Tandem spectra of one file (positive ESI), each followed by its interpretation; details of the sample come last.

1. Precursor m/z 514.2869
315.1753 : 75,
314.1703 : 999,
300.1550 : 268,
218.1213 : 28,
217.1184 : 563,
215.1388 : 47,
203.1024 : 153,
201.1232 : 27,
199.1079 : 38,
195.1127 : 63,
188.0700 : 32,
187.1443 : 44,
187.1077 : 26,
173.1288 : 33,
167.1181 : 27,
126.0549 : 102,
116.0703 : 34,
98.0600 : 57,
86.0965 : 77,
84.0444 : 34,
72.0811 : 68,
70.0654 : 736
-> C23H40N5O8+; most likely C23H39N5O8 as [M+H]+. No structure assigned. Class: Polypeptides. Estimated probability 0.79. tR 0.9 min.
Peaks: 70.0654 C4H8N+; 72.0811 C4H10N+; 86.0965 C5H12N+; 98.0600 C5H8NO+; 126.0549 C6H8NO2+; 187.1443 C9H19N2O2+; 195.1127 C10H15N2O2+; 203.1024 C8H15N2O4+; 215.1388 C10H19N2O3+; 217.1184 C9H17N2O4+; 300.1550 C13H22N3O5+; 314.1703 C14H24N3O5+

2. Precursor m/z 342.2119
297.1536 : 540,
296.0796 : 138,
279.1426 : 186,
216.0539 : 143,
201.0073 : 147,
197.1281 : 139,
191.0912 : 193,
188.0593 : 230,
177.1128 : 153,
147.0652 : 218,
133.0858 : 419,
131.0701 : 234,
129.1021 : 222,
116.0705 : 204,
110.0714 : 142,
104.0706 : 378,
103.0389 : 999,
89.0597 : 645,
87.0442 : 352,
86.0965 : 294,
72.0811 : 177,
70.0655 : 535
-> Ion formula probably C14H32NO8+. Estimated probability 0.81. tR 0.9 min.
Peaks: 87.0442 C4H7O2+; 89.0597 C4H9O2+; 103.0389 C4H7O3+; 131.0701 C6H11O3+; 147.0652 C6H11O4+ loss of C8H21NO4; 177.1128 C8H17O4+ loss of C6H15NO4; 297.1536 C12H25O8+ loss of C2H7N

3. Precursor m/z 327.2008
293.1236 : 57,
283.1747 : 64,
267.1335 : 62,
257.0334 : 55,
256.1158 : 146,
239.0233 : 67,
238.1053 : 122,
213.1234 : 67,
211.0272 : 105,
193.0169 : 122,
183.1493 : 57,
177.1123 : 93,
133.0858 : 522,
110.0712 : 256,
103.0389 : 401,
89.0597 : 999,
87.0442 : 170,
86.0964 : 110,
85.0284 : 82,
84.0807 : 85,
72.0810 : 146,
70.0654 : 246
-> Fragments with one fitting formula: 110.0712 C5H8N3+, 103.0389 C4H7O3+, 89.0597 C4H9O2+, 87.0442 C4H7O2+, 86.0964 C5H12N+, 85.0284 C4H5O2+, 84.0807 C5H10N+, 72.0810 C4H10N+, 70.0654 C4H8N+. Possible markers: 110.0712 (histidine immonium), 89.0597 (polyethylene glycol unit), 70.0654 (proline immonium). tR 0.9 min.

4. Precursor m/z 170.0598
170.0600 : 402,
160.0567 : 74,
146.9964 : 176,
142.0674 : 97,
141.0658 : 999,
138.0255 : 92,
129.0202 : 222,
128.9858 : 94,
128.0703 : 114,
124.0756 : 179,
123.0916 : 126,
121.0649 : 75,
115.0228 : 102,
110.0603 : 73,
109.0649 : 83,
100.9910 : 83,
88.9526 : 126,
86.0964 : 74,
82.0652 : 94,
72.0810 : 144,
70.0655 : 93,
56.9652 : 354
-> Ion formula probably C11H8NO+. A better scan would help confirm this. Some main peaks are unassigned, so the spectrum may be mixed. tR 0.9 min.

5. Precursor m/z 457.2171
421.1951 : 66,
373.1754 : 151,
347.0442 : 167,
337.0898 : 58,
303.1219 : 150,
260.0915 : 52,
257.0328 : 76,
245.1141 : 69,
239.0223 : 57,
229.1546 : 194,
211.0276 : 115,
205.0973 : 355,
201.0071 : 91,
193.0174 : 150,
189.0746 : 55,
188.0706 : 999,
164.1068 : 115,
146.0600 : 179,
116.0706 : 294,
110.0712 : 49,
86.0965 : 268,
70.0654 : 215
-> Ion formula probably C21H33N2O9+. A better scan would help confirm this. Estimated probability 0.70. tR 0.9 min.
Peaks: 70.0654 C4H8N+; 86.0965 C5H12N+; 116.0706 C5H10NO2+; 146.0600 C9H8NO+; 164.1068 C10H14NO+; 188.0706 C11H10NO2+; 205.0973 C11H13N2O2+; 229.1546 C11H21N2O3+; 373.1754 C20H25N2O5+ loss of CH8O4

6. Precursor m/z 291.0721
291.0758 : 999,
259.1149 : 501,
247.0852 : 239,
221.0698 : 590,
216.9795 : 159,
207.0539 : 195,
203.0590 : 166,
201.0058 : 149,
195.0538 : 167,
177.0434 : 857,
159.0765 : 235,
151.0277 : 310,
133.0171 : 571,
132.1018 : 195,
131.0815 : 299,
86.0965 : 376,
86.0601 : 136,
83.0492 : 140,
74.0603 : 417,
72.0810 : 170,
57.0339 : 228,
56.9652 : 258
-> Probably not a sample metabolite as such: calcium adduct ion, CaC8H20O7Na+. Estimated probability 0.53. tR 0.9 min.

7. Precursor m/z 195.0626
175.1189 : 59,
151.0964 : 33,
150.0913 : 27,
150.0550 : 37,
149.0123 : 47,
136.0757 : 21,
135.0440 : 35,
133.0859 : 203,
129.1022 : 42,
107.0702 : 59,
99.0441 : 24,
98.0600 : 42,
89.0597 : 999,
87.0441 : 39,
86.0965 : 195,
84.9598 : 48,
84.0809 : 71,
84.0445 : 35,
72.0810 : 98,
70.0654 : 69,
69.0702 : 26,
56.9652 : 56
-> Fragments with one fitting formula: 107.0702 C4H11O3+, 89.0597 C4H9O2+. Possible markers: 89.0597 (polyethylene glycol unit). tR 1.0 min.

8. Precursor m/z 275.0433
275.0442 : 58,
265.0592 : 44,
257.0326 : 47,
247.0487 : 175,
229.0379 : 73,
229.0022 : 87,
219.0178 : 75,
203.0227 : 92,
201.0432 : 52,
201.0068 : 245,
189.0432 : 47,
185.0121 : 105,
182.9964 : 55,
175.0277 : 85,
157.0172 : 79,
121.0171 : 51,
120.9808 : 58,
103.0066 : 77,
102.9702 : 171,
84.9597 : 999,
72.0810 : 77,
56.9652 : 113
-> Probably not a sample metabolite as such: calcium adduct ion, CaC9H15O7+. Estimated probability 0.76. tR 1.0 min.

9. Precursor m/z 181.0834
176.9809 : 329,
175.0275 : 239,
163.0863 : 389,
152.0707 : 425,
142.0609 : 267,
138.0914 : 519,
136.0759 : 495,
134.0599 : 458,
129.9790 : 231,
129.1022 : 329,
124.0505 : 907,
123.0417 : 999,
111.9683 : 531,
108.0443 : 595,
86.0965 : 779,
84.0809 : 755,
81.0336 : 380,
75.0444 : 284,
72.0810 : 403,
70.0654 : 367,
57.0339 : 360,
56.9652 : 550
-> Fragments with one fitting formula: 152.0707 C8H10NO2+, 142.0609 C5H8N3O2+, 136.0759 C8H10NO+, 124.0505 C5H6N3O+, 108.0443 C6H6NO+, 75.0444 C3H7O2+, 72.0810 C4H10N+, 70.0654 C4H8N+, 57.0339 C3H5O+. Possible markers: 136.0759 (tyrosine immonium), 70.0654 (proline immonium). tR 0.8 min.

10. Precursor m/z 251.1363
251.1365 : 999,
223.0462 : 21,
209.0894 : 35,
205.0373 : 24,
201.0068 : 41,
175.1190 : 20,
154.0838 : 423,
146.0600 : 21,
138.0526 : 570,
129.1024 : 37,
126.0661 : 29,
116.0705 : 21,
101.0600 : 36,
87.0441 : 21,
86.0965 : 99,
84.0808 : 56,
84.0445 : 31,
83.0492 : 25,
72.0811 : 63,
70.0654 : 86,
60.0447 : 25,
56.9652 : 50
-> Ion formula probably C11H20N2NaO3+. Estimated probability 0.72. tR 1.0 min.
Peaks: 60.0447 C2H6NO+ loss of C9H14NNaO2; 70.0654 C4H8N+ loss of C7H12NNaO3; 72.0811 C4H10N+ loss of C7H10NNaO3; 83.0492 C5H7O+ loss of C6H13N2NaO2; 84.0445 C4H6NO+ loss of C7H14NNaO2; 84.0808 C5H10N+ loss of C6H10NNaO3; 86.0965 C5H12N+ loss of C6H8NNaO3; 101.0600 C5H9O2+ loss of C6H11N2NaO; 129.1024 C6H13N2O+ loss of C5H7NaO2; 138.0526 C5H9NNaO2+ loss of C6H11NO; 154.0838 C6H13NNaO2+ loss of C5H7NO; 209.0894 C8H14N2NaO3+ loss of C3H6; 251.1365 C11H20N2NaO3+ precursor

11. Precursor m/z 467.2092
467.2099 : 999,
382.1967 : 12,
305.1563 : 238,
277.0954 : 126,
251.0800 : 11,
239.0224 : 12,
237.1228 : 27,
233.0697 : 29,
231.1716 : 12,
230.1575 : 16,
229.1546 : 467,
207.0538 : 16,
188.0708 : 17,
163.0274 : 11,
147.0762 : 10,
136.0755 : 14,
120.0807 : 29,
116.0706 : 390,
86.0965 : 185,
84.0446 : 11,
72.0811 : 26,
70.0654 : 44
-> Mass differences fit C6H10O5 to 305.1563. Fragments with one fitting formula: 120.0807 C8H10N+, 116.0706 C5H10NO2+, 86.0965 C5H12N+, 72.0811 C4H10N+, 70.0654 C4H8N+. Possible markers: 86.0965 (leucine or isoleucine immonium). tR 0.9 min.

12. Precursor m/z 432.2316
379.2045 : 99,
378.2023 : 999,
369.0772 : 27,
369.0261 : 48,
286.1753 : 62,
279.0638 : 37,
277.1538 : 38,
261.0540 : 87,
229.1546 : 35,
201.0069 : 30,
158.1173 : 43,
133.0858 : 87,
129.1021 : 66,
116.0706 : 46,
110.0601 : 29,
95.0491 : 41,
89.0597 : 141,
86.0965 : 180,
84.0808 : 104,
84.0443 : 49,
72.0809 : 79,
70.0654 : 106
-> Fragments with one fitting formula: 129.1021 C6H13N2O+, 89.0597 C4H9O2+, 86.0965 C5H12N+, 84.0808 C5H10N+, 72.0809 C4H10N+, 70.0654 C4H8N+. Possible markers: 86.0965 (leucine or isoleucine immonium). tR 0.9 min.

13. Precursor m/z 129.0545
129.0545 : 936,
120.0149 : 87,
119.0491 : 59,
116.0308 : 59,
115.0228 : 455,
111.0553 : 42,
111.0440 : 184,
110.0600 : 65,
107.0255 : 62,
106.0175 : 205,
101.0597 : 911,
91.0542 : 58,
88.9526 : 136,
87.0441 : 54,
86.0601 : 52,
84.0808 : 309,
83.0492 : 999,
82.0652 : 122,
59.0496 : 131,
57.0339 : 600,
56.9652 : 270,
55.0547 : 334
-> Mass differences fit H2O to 111.0440, CO to 101.0597, CH2O2 to 83.0492, C2H2O3 to 55.0547. Fragments with one fitting formula: 111.0440 C6H7O2+, 101.0597 C5H9O2+, 91.0542 C7H7+, 87.0441 C4H7O2+, 83.0492 C5H7O+, 59.0496 C3H7O+, 57.0339 C3H5O+, 55.0547 C4H7+. tR 0.9 min.

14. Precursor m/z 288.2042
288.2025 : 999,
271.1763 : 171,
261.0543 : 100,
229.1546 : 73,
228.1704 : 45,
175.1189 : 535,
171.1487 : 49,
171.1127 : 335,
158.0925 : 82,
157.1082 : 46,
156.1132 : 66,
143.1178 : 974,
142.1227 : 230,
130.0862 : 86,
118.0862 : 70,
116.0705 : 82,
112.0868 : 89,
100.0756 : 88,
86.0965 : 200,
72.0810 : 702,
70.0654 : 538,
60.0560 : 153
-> C12H26N5O3+; most likely C12H25N5O3 as [M+H]+. No structure assigned. Estimated probability 0.73. tR 1.0 min.
Peaks: 70.0654 C4H8N+; 72.0810 C4H10N+; 86.0965 C5H12N+; 100.0756 C5H10NO+ loss of C7H16N4O2; 112.0868 C5H10N3+ loss of C7H16N2O3; 116.0705 C5H10NO2+ loss of C7H16N4O; 118.0862 C5H12NO2+ loss of C7H14N4O; 130.0862 C6H12NO2+ loss of C6H14N4O; 142.1227 C8H16NO+ loss of C4H10N4O2; 143.1178 C7H15N2O+ loss of C5H11N3O2; 156.1132 C7H14N3O+ loss of C5H12N2O2; 157.1082 C6H13N4O+ loss of C6H13NO2; 158.0925 C6H12N3O2+ loss of C6H14N2O; 171.1127 C8H15N2O2+ loss of C4H11N3O; 171.1487 C9H19N2O+ loss of C3H7N3O2; 175.1189 C6H15N4O2+ loss of C6H11NO; 228.1704 C11H22N3O2+ loss of CH4N2O; 229.1546 C11H21N2O3+ loss of CH5N3; 271.1763 C12H23N4O3+ loss of NH3; 288.2025 C12H26N5O3+ precursor

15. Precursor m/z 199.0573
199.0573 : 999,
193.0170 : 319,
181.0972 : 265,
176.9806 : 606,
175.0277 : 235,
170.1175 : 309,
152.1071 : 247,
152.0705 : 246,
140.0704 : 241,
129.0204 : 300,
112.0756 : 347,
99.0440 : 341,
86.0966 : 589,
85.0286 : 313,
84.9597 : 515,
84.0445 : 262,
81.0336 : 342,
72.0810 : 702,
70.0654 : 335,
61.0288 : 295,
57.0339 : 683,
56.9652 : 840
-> Fragments with one fitting formula: 99.0440 C5H7O2+, 85.0286 C4H5O2+, 61.0288 C2H5O2+, 57.0339 C3H5O+. tR 0.8 min.

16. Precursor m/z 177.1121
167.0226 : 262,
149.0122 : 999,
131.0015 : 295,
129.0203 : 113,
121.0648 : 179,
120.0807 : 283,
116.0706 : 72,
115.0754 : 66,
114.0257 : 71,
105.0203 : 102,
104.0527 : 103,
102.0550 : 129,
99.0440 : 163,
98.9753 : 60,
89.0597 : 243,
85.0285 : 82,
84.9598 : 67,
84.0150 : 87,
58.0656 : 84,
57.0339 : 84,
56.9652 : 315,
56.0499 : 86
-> Fragments with one fitting formula: 120.0807 C8H10N+, 116.0706 C5H10NO2+, 115.0754 C6H11O2+, 102.0550 C4H8NO2+, 89.0597 C4H9O2+, 58.0656 C3H8N+, 57.0339 C3H5O+, 56.0499 C3H6N+. Possible markers: 120.0807 (phenylalanine immonium), 89.0597 (polyethylene glycol unit). tR 0.9 min.

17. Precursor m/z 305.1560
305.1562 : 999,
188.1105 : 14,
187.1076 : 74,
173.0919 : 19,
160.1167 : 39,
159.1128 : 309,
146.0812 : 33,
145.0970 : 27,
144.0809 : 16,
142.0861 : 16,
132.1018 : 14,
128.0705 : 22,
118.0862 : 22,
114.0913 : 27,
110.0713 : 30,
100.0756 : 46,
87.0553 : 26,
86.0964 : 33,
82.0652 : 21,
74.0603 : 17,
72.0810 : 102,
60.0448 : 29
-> Fragments with one fitting formula: 110.0713 C5H8N3+, 100.0756 C5H10NO+, 87.0553 C3H7N2O+, 86.0964 C5H12N+, 82.0652 C5H8N+, 74.0603 C3H8NO+, 72.0810 C4H10N+, 60.0448 C2H6NO+. tR 1.0 min.

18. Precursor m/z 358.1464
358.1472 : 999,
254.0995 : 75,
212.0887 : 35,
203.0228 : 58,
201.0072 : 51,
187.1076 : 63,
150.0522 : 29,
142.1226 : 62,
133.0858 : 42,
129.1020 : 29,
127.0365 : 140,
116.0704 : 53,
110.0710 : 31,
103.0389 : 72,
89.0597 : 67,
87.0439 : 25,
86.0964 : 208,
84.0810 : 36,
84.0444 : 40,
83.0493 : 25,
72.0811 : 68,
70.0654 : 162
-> C14H25NNaO8+; most likely C14H25NO8 as [M+Na]+. No structure assigned. Another ion of the same compound would help confirm this. Estimated probability 0.81. tR 0.9 min.
Peaks: 70.0654 C4H8N+; 72.0811 C4H10N+; 83.0493 C5H7O+; 84.0444 C4H6NO+; 84.0810 C5H10N+; 86.0964 C5H12N+; 87.0439 C4H7O2+; 89.0597 C4H9O2+; 103.0389 C4H7O3+; 116.0704 C5H10NO2+; 127.0365 C4H8NaO3+; 142.1226 C8H16NO+; 150.0522 C6H9NNaO2+; 212.0887 C8H15NNaO4+ loss of C6H10O4; 254.0995 C10H17NNaO5+ loss of C4H8O3; 358.1472 C14H25NNaO8+ precursor

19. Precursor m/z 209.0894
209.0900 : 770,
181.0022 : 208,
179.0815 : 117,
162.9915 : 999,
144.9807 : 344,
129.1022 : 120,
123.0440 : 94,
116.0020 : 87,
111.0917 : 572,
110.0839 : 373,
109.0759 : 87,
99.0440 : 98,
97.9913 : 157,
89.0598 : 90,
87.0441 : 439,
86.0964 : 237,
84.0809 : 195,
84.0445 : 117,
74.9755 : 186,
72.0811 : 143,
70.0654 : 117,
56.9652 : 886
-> Fragments with one fitting formula: 129.1022 C6H13N2O+, 111.0917 C6H11N2+, 109.0759 C6H9N2+, 99.0440 C5H7O2+, 89.0598 C4H9O2+, 87.0441 C4H7O2+, 86.0964 C5H12N+, 84.0809 C5H10N+, 84.0445 C4H6NO+, 72.0811 C4H10N+, 70.0654 C4H8N+. Possible markers: 86.0964 (leucine or isoleucine immonium), 84.0809 (lysine or pipecolate immonium). tR 0.9 min.

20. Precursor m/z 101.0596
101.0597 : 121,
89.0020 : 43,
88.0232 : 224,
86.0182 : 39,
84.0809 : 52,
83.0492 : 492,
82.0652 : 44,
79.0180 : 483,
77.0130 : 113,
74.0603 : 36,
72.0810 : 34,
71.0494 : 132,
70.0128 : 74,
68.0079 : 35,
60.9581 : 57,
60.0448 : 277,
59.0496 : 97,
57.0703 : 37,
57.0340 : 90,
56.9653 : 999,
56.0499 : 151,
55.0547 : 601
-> Ion formula probably C5H9O2+. Some main peaks are unassigned, so the spectrum may be mixed. tR 0.9 min.

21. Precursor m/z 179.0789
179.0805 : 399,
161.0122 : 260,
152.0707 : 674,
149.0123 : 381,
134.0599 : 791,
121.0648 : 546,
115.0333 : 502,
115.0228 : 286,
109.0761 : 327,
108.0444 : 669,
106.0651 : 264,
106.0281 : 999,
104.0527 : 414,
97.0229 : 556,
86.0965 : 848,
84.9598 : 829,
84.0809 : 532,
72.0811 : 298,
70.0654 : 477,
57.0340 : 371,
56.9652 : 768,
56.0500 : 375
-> Fragments with one fitting formula: 109.0761 C6H9N2+, 86.0965 C5H12N+, 84.0809 C5H10N+, 72.0811 C4H10N+, 70.0654 C4H8N+, 57.0340 C3H5O+, 56.0500 C3H6N+. Possible markers: 86.0965 (leucine or isoleucine immonium), 84.0809 (lysine or pipecolate immonium), 70.0654 (proline immonium). tR 0.9 min.

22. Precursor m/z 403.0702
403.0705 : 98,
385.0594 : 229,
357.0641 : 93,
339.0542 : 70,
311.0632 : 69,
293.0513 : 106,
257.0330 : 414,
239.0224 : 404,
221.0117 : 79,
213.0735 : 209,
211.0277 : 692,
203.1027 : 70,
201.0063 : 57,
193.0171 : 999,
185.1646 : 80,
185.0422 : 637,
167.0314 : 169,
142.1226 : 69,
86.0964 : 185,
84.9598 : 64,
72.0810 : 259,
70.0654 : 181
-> Candidate ion formulas, none certain: C17H15N4O6S+, score 0.57. Top candidate: [M+H]+ of C17H14N4O6S. Under C17H15N4O6S+: fragment formulas: 385.0594 C17H13N4O5S+, 357.0641 C16H13N4O4S+, 339.0542 C16H11N4O3S+, 293.0513 C11H9N4O6+, 257.0330 C8H9N4O4S+, 239.0224 C8H7N4O3S+, 221.0117 C7H9O6S+, 213.0735 C14H13S+, 185.0422 C12H9S+, 70.0654 C4H8N+. Mass differences fit H2O to 385.0594. tR 0.8 min.

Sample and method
Organism or sample type: Homo sapiens
Mass spectrometer: Q Exactive
Study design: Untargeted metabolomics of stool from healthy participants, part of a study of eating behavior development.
Clinical group: healthy
Method: C18 RP-UHPLC, Q Exactive, positive mode
Extract: ethanol-water (9:1)
Material: stool
Data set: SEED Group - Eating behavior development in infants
